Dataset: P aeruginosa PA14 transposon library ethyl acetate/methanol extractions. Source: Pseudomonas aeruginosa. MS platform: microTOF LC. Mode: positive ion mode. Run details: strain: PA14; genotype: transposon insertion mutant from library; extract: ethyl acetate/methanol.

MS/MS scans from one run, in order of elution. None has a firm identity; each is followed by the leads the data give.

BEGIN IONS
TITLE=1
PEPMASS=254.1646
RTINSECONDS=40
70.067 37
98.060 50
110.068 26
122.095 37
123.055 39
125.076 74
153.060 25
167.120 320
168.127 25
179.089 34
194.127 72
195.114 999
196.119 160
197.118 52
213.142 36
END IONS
Best ion formula, uncertain: C11H20N5O2+. This scan alone may not settle the call.
Assigned peaks: 98.060 C5H8NO+ loss of C6H12N4O | 194.127 C10H16N3O+ loss of CH4N2O | 195.114 C10H15N2O2+ loss of CH5N3
Possible structures for C11H19N5O2 [M+H]+ (probability): Verpacamide A, NC(N)=NCCCC1NC(=O)C2CCCN2C1=O (0.26) | other (0.74)

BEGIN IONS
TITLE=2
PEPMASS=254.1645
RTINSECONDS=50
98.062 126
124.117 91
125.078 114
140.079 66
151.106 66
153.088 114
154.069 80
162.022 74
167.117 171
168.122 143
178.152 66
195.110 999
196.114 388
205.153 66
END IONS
Best ion formula, uncertain: C11H20N5O2+. This scan alone may not settle the call.
Assigned peaks: 98.062 C5H8NO+ loss of C6H12N4O | 167.117 C9H15N2O+ loss of C2H5N3O
Possible structures for C11H19N5O2 [M+H]+ (probability): Verpacamide A, NC(N)=NCCCC1NC(=O)C2CCCN2C1=O (0.21) | other (0.79)

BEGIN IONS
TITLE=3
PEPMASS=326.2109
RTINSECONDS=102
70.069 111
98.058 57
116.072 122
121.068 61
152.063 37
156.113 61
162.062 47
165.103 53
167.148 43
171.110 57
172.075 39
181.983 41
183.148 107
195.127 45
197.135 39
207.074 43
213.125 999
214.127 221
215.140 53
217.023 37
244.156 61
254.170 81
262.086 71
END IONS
Likely formula C16H27N3O4 ([M+H]+, ion C16H28N3O4+). This scan alone may not settle the call.
Assigned peaks: 116.072 C5H10NO2+ | 156.113 C7H14N3O+ loss of C9H14O3 | 165.103 C9H13N2O+ loss of C7H15NO3 | 183.148 C10H19N2O+ loss of C6H9NO3 | 215.140 C10H19N2O3+ loss of C6H9NO
Possible structures for C16H27N3O4 [M+H]+ (probability): Ile-Pro-Pro, CCC(C)C(N)C(=O)N1CCCC1C(=O)N1CCCC1C(=O)O (0.22) | Leu-Pro-Pro, CC(C)CC(N)C(=O)N1CCCC1C(=O)N1CCCC1C(=O)O (0.21) | Pro-Ile-Pro, CCC(C)C(NC(=O)C1CCCN1)C(=O)N1CCCC1C(=O)O (0.03) | other (0.54)

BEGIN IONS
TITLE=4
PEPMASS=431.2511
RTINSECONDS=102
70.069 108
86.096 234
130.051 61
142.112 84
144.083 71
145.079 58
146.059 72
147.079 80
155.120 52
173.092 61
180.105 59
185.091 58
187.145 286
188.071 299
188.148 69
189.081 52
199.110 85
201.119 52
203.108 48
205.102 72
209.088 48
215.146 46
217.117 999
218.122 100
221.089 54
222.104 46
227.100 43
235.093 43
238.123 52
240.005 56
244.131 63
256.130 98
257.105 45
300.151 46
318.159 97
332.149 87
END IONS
Likely formula C19H34N4O7 ([M+H]+, ion C19H35N4O7+). Likely class: Polypeptides. This scan alone may not settle the call.
Assigned peaks: 86.096 C5H12N+ | 130.051 C5H8NO3+ | 146.059 C9H8NO+ | 155.120 C8H15N2O+ | 173.092 C7H13N2O3+ | 185.091 C8H13N2O3+ | 187.145 C9H19N2O2+ | 188.071 C11H10NO2+ | 203.108 C13H15O2+ | 205.102 C16H13+ | 209.088 C5H13N4O5+ | 217.117 C9H17N2O4+ | 221.089 C6H13N4O5+ | 235.093 C8H15N2O6+ loss of C11H20N2O | 238.123 C16H16NO+ loss of C3H19N3O6 | 244.131 C10H18N3O4+ loss of C9H17NO3 | 256.130 C11H18N3O4+ loss of C8H17NO3

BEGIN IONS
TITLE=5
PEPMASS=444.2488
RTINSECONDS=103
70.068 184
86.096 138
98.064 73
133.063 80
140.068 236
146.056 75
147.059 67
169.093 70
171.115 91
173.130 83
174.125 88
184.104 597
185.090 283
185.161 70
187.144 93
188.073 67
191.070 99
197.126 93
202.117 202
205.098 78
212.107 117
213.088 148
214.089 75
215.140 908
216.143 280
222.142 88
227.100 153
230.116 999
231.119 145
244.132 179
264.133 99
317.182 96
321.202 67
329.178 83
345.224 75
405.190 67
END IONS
Likely formula C19H33N5O7 ([M+H]+, ion C19H34N5O7+).
Assigned peaks: 86.096 C5H12N+ | 146.056 C4H8N3O3+ | 171.115 C8H15N2O2+ | 173.130 C8H17N2O2+ | 187.144 C9H19N2O2+ | 191.070 C11H11O3+ | 202.117 C8H16N3O3+ | 205.098 C11H13N2O2+ | 212.107 C14H14NO+ | 215.140 C10H19N2O3+ | 222.142 C8H20N3O4+ | 244.132 C15H18NO2+ | 317.182 C13H25N4O5+ loss of C6H9NO2 | 321.202 C14H29N2O6+ loss of C5H5N3O | 329.178 C14H25N4O5+ loss of C5H9NO2
Possible structures for C19H33N5O7 [M+H]+ (probability): CC(C)C(NC(=O)C1CCCN1C(=O)C(NC(=O)C(N)CCC(N)=O)C(C)O)C(=O)O (in silico) (0.14) | CC(C)C(NC(=O)C1CCCN1C(=O)C(CCC(N)=O)NC(=O)C(N)C(C)O)C(=O)O (in silico) (0.03) | other (0.83)

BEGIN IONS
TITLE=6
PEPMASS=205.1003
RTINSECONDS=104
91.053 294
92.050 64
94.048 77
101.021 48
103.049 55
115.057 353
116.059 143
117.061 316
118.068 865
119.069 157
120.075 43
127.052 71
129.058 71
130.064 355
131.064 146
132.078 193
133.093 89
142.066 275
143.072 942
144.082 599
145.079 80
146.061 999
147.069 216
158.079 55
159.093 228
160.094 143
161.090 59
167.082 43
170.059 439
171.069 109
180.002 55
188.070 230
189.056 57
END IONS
[M+H]+ of C11H12N2O2; best candidate, uncertain: Tryptophan, NC(Cc1c[nH]c2ccccc12)C(=O)O. Likely class: Indoles and derivatives.
Assigned peaks: 91.053 C7H7+ loss of C4H6N2O2 | 92.050 C6H6N+ loss of C5H7NO2 | 103.049 C3H7N2O2+ loss of C8H6 | 127.052 C10H7+ loss of CH6N2O2 | 130.064 C9H8N+ loss of C2H5NO2 | 142.066 C10H8N+ loss of CH5NO2 | 144.082 C10H10N+ loss of CH3NO2 | 146.061 C9H8NO+ loss of C2H5NO | 159.093 C10H11N2+ loss of CH2O2 | 167.082 C8H11N2O2+ loss of C3H2 | 170.059 C11H8NO+ loss of H2O + NH3 | 188.070 C11H10NO2+ loss of NH3
Possible structures for C11H12N2O2 [M+H]+ (probability): Tryptophan, NC(Cc1c[nH]c2ccccc12)C(=O)O (0.70) | other (0.30)

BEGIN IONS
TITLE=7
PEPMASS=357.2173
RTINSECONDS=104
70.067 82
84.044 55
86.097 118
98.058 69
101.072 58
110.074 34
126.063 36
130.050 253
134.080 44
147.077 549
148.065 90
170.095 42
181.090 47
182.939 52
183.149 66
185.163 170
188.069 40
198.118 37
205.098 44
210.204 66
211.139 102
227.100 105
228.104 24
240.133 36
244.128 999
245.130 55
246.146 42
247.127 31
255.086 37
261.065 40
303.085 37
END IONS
Likely formula C16H28N4O5 ([M+H]+, ion C16H29N4O5+). This scan alone may not settle the call.
Assigned peaks: 70.067 C4H8N+ | 84.044 C4H6NO+ | 86.097 C5H12N+ | 101.072 C4H9N2O+ | 130.050 C5H8NO3+ | 147.077 C5H11N2O3+ | 170.095 C12H12N+ loss of C4H17N3O5 | 183.149 C10H19N2O+ loss of C6H10N2O4 | 185.163 C10H21N2O+ loss of C6H8N2O4 | 211.139 C6H19N4O4+ loss of C10H10O | 227.100 C10H15N2O4+ loss of C6H14N2O | 244.128 C10H18N3O4+ loss of C6H11NO
Possible structures for C16H28N4O5 [M+H]+ (probability): Ile-Pro-Gln, CCC(C)C(N)C(=O)N1CCCC1C(=O)NC(CCC(N)=O)C(=O)O (0.08) | Leu-Pro-Gln, CC(C)CC(N)C(=O)N1CCCC1C(=O)NC(CCC(N)=O)C(=O)O (0.05) | other (0.87)

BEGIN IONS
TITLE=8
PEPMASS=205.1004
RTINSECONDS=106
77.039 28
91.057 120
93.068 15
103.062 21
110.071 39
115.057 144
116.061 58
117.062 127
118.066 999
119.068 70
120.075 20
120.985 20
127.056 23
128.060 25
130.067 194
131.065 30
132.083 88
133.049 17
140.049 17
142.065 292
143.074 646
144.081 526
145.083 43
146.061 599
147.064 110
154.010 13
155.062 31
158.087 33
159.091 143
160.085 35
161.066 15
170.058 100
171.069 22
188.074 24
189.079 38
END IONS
Likely Tryptophan, NC(Cc1c[nH]c2ccccc12)C(=O)O (C11H12N2O2, [M+H]+). Likely class: Indoles and derivatives.
Assigned peaks: 118.066 C8H8N+ from *c1c[nH]c2ccccc12 | 130.067 C9H8N+ indolylmethyl (quinolinium) | 142.065 C10H8N+ loss of CH5NO2 | 144.081 C10H10N+ loss of CH3NO2 | 146.061 C9H8NO+ loss of C2H5NO | 159.091 C10H11N2+ tryptophan immonium
Possible structures for C11H12N2O2 [M+H]+ (probability): Tryptophan, NC(Cc1c[nH]c2ccccc12)C(=O)O (0.71) | other (0.29)

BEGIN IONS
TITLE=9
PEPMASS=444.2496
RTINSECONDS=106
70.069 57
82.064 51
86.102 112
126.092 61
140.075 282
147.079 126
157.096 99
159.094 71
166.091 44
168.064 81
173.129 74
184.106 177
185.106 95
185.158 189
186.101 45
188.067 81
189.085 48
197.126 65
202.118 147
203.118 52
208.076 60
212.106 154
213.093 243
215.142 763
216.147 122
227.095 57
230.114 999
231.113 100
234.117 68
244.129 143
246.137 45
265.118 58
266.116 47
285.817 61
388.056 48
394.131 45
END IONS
Likely formula C19H33N5O7 ([M+H]+, ion C19H34N5O7+).
Assigned peaks: 82.064 C5H8N+ | 126.092 C7H12NO+ | 147.079 C10H11O+ | 168.064 C8H10NO3+ | 173.129 C8H17N2O2+ | 185.106 C12H13N2+ | 186.101 C11H12N3+ | 188.067 C6H10N3O4+ | 202.118 C8H16N3O3+ | 203.118 C12H15N2O+ | 208.076 C14H10NO+ | 212.106 C14H14NO+ | 213.093 C14H13O2+ | 215.142 C15H19O+ | 227.095 C12H11N4O+ | 230.114 C9H16N3O4+ | 231.113 C13H15N2O2+ | 234.117 C7H16N5O4+ | 244.129 C10H18N3O4+ | 265.118 C13H17N2O4+ loss of C6H17N3O3
Possible structures for C19H33N5O7 [M+H]+ (probability): CC(C)C(NC(=O)C1CCCN1C(=O)C(NC(=O)C(N)CCC(N)=O)C(C)O)C(=O)O (in silico) (0.14) | CC(C)C(NC(=O)C1CCCN1C(=O)C(CCC(N)=O)NC(=O)C(N)C(C)O)C(=O)O (in silico) (0.03) | other (0.83)

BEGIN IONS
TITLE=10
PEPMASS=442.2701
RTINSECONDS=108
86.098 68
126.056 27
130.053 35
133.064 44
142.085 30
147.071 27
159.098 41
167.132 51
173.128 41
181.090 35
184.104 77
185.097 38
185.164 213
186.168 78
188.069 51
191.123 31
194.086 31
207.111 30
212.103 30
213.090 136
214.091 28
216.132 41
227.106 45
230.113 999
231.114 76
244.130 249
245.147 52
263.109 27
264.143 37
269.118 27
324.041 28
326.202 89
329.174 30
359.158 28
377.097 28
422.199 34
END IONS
Likely formula C20H35N5O6 ([M+H]+, ion C20H36N5O6+).
Assigned peaks: 133.064 C9H9O+ | 173.128 C8H17N2O2+ | 185.164 C10H21N2O+ | 213.090 C14H13O2+ | 216.132 C9H18N3O3+ | 227.106 C15H15O2+ | 230.113 C9H16N3O4+ | 244.130 C10H18N3O4+ loss of C10H18N2O2 | 245.147 C11H21N2O4+ loss of C9H15N3O2 | 326.202 C11H28N5O6+ loss of C9H8
Possible structures for C20H35N5O6 [M+H]+ (probability): CCC(C)C(N)C(=O)NC(C(=O)N1CCCC1C(=O)NC(CC(N)=O)C(=O)O)C(C)C (in silico) (0.06) | CC(C)CC(N)C(=O)NC(C(=O)N1CCCC1C(=O)NC(CC(N)=O)C(=O)O)C(C)C (in silico) (0.04) | other (0.90)

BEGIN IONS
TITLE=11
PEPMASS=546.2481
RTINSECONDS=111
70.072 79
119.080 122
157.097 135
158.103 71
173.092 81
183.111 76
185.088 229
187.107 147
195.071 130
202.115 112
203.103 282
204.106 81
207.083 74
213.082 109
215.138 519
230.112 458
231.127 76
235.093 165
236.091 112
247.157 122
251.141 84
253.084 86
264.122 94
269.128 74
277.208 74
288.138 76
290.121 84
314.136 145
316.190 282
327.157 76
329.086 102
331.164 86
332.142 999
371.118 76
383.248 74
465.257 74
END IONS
Likely formula C22H35N5O11 ([M+H]+, ion C22H36N5O11+). Likely class: Polypeptides. This scan alone may not settle the call.
Assigned peaks: 157.097 C7H13N2O2+ | 158.103 C5H12N5O+ | 173.092 C7H13N2O3+ | 187.107 C8H15N2O3+ | 195.071 C4H11N4O5+ | 203.103 C8H15N2O4+ | 213.082 C4H13N4O6+ | 215.138 C10H19N2O3+ | 230.112 C9H16N3O4+ | 231.127 C12H15N4O+ | 235.093 C8H15N2O6+ | 247.157 C13H19N4O+ | 269.128 C16H17N2O2+ | 314.136 C13H20N3O6+ | 371.118 C14H19N4O8+ loss of C8H17NO3
Possible structures for C22H35N5O11 [M+H]+ (probability): CC(C)C(NC(=O)C(N)CC(=O)O)C(=O)N1CCCC1C(=O)NC(CO)C(=O)NC(CCC(=O)O)C(=O)O (in silico) (0.17) | other (0.83)

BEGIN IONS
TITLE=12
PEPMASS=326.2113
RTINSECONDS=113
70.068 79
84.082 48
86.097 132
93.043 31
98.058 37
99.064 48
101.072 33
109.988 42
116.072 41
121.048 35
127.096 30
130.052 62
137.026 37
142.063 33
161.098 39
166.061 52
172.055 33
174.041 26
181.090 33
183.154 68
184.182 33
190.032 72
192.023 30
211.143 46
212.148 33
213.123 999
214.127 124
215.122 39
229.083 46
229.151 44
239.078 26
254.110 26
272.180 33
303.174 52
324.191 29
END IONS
Tentatively Ile-Pro-Pro, CCC(C)C(N)C(=O)N1CCCC1C(=O)N1CCCC1C(=O)O or a related isomer (C16H27N3O4, [M+H]+). Likely class: Polypeptides.
Assigned peaks: 84.082 C5H10N+ | 86.097 C5H12N+ | 109.988 C4NO3+ | 116.072 C5H10NO2+ | 130.052 C5H8NO3+ loss of C11H20N2O | 166.061 C7H8N3O2+ loss of C9H20O2 | 211.143 C11H19N2O2+ loss of C5H9NO2 | 213.123 C10H17N2O3+ loss of C6H11NO
Possible structures for C16H27N3O4 [M+H]+ (probability): Ile-Pro-Pro, CCC(C)C(N)C(=O)N1CCCC1C(=O)N1CCCC1C(=O)O (0.31) | Leu-Pro-Pro, CC(C)CC(N)C(=O)N1CCCC1C(=O)N1CCCC1C(=O)O (0.26) | other (0.43)

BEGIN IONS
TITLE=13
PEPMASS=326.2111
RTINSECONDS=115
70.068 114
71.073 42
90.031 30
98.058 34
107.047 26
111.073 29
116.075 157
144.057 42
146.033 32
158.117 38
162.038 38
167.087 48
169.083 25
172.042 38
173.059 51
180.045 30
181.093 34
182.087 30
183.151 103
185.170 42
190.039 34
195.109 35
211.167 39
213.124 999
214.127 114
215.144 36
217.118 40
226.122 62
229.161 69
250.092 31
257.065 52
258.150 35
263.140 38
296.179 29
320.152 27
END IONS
Likely formula C16H27N3O4 ([M+H]+, ion C16H28N3O4+). This scan alone may not settle the call.
Assigned peaks: 167.087 C13H11+ loss of C3H17N3O4 | 173.059 C11H9O2+ loss of C5H19N3O2 | 183.151 C10H19N2O+ loss of C6H9NO3 | 213.124 C10H17N2O3+ loss of C6H11NO | 217.118 C9H17N2O4+ loss of C7H11N | 226.122 C15H16NO+ loss of CH12N2O3
Possible structures for C16H27N3O4 [M+H]+ (probability): Ile-Pro-Pro, CCC(C)C(N)C(=O)N1CCCC1C(=O)N1CCCC1C(=O)O (0.24) | Leu-Pro-Pro, CC(C)CC(N)C(=O)N1CCCC1C(=O)N1CCCC1C(=O)O (0.23) | other (0.53)

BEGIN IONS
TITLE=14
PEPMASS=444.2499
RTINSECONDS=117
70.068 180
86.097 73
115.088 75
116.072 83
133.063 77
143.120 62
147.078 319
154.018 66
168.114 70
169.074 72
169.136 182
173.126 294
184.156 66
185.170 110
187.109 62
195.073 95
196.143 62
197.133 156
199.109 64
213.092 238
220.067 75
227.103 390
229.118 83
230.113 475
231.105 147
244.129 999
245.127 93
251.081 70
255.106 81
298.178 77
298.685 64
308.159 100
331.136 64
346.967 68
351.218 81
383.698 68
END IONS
Likely formula C19H33N5O7 ([M+H]+, ion C19H34N5O7+). This scan alone may not settle the call.
Assigned peaks: 86.097 C5H12N+ | 115.088 C5H11N2O+ | 116.072 C5H10NO2+ | 147.078 C5H11N2O3+ | 168.114 C8H14N3O+ | 184.156 C8H18N5+ | 187.109 C8H15N2O3+ | 195.073 C4H11N4O5+ | 196.143 C10H18N3O+ | 197.133 C15H17+ | 199.109 C9H15N2O3+ | 213.092 C14H13O2+ | 220.067 C5H10N5O5+ | 227.103 C10H15N2O4+ | 229.118 C10H17N2O4+ | 230.113 C9H16N3O4+ | 244.129 C10H18N3O4+ | 245.127 C9H17N4O4+ loss of C10H17NO3 | 298.178 C14H24N3O4+ loss of C5H10N2O3
Possible structures for C19H33N5O7 [M+H]+ (probability): CC(C)C(NC(=O)C(N)C(C)O)C(=O)N1CCCC1C(=O)NC(CCC(N)=O)C(=O)O (in silico) (0.06) | CCC(C)C(NC(=O)C(N)CO)C(=O)N1CCCC1C(=O)NC(CCC(N)=O)C(=O)O (in silico) (0.04) | other (0.90)

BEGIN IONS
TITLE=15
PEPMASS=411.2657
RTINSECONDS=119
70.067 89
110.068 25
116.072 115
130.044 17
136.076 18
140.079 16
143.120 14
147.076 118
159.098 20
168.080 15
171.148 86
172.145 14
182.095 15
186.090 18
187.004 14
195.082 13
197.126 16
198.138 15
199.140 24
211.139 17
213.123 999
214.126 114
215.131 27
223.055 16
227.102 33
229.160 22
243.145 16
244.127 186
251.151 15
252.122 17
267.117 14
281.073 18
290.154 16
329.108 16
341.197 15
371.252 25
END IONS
Best ion formula, uncertain: C20H35N4O5+. This scan alone may not settle the call.
Assigned peaks: 116.072 C5H10NO2+ | 147.076 C5H11N2O3+ | 171.148 C9H19N2O+ | 213.123 C10H17N2O3+ loss of C10H18N2O2 | 244.127 C10H18N3O4+ loss of C10H17NO
Possible structures for C20H34N4O5 [M+H]+ (probability): CC(C)C(N)C(=O)NC(C(=O)N1CCCC1C(=O)N1CCCC1C(=O)O)C(C)C (0.43) | other (0.57)

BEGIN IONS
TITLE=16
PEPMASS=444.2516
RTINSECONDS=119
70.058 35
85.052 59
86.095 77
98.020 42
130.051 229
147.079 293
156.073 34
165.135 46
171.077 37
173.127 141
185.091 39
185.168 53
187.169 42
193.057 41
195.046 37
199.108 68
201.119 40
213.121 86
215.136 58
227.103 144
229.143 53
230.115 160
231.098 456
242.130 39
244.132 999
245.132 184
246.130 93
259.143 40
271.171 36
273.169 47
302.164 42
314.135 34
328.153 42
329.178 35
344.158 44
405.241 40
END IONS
Likely formula C19H33N5O7 ([M+H]+, ion C19H34N5O7+). This scan alone may not settle the call.
Assigned peaks: 86.095 C5H12N+ | 130.051 C5H8NO3+ | 165.135 C5H17N4O2+ | 187.169 C11H23O2+ | 193.057 C4H9N4O5+ | 199.108 C9H15N2O3+ | 227.103 C10H15N2O4+ | 231.098 C9H15N2O5+ | 244.132 C15H18NO2+ | 273.169 C14H25O5+ loss of C5H9N5O2 | 302.164 C8H24N5O7+ loss of C11H10
Possible structures for C19H33N5O7 [M+H]+ (probability): CC(C)C(NC(=O)C(N)C(C)O)C(=O)N1CCCC1C(=O)NC(CCC(N)=O)C(=O)O (in silico) (0.06) | CCC(C)C(NC(=O)C(N)CO)C(=O)N1CCCC1C(=O)NC(CCC(N)=O)C(=O)O (in silico) (0.04) | other (0.90)
